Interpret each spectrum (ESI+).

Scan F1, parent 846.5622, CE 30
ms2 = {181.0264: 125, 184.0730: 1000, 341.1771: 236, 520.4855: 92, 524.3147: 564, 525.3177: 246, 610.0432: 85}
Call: Likely the lipid PC 40:8;O (C48H80NO9P, [M+H]+). Confidence 0.85. Eluted at 6.5 min.
Peak formulas, by exact mass: 181.0264 = C5H10O5P+; 184.0730 = C5H15NO4P+; 341.1771 = C24H23NO+•

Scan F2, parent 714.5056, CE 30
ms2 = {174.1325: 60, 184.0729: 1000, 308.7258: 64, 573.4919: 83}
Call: Ion formula probably C39H73NO8P+. Confidence 0.72. Eluted at 6.6 min.
Peak formulas, by exact mass: 184.0729 = C5H15NO4P+

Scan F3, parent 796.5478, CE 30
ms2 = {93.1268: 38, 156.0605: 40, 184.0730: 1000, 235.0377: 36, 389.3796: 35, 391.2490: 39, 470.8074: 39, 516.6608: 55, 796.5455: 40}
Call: Ion formula probably C42H80NNaO9P+. Likely class: Glycerophospholipids. This ion alone may not settle the call. Confidence 0.78. Eluted at 6.5 min.

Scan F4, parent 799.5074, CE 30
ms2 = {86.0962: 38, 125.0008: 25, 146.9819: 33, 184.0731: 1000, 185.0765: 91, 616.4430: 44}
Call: The ion is C44H74NNaO8P+. Likely class: Glycerophospholipids. What was isolated is the M+1 isotope of that ion. Confidence 0.95. Eluted at 6.5 min.

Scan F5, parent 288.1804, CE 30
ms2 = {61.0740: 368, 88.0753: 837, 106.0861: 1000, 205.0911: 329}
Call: Ion formula probably C14H26NO5+. Confidence 0.86. The spectrum may be mixed. Eluted at 6.5 min.
Peak formulas, by exact mass: 88.0753 = C4H10NO+; 106.0861 = C4H12NO2+

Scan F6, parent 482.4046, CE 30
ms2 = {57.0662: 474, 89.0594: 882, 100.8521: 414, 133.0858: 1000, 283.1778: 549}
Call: Ion C25H56NO7+, likely [M+NH4]+ of C25H52O7; structure open. Likely class: Organooxygen compounds. This scan alone may not settle the call. Confidence 0.92. Eluted at 6.6 min.
Possible structures for C25H52O7 [M+NH4]+ (probability): CCCCCCCCCCCCCOCCOCCOCCOCCOCCOCCO, p=0.30; CCCCCCCCCCCC(C)OCCOCCOCCOCCOCCOCCO (in silico), p=0.04; CC(C)CCCCCCCCCCOCCOCCOCCOCCOCCOCCO, p=0.03; other, p=0.63

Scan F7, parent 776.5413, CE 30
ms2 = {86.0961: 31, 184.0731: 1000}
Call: A weak lead: PS 35:1, C41H78NO10P, [M+H]+. Confidence 0.68. The spectrum may be mixed. Eluted at 6.6 min.
Peak formulas, by exact mass: 184.0731 = C5H15NO4P+

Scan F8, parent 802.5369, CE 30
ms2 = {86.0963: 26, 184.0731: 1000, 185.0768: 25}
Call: Ion formula probably C44H78NNaO8P+. Likely class: Glycerophospholipids. Confidence 0.87. Eluted at 6.5 min.

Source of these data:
Mass spectrometer: Thermo Orbitrap ID-X Tribrid
Method: positive mode lipidomics, C18
Run type: pooled QC
Run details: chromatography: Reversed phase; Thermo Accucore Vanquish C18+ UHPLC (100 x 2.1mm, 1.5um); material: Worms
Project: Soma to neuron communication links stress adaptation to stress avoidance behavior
